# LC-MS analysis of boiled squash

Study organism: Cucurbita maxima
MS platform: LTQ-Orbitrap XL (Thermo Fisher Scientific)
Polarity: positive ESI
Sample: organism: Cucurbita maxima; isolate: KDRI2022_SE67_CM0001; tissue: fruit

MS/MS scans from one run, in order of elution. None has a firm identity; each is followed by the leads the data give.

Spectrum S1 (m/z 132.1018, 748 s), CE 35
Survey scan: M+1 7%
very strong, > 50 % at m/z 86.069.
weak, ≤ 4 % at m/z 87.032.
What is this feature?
Composition C6H14NO2+; not identified further. This scan alone may not settle the call. Some main peaks are unassigned, so the spectrum may be mixed.

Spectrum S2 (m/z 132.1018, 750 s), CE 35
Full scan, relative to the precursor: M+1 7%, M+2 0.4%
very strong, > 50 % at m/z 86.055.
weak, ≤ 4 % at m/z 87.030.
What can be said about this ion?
Best ion formula, uncertain: C6H14NO2+. Some main peaks are unassigned, so the spectrum may be mixed.

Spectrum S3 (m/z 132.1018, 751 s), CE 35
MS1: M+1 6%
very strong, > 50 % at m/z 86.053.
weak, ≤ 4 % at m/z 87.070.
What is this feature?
Composition C6H14NO2+; not identified further. This scan alone may not settle the call. Some main peaks are unassigned, so the spectrum may be mixed.
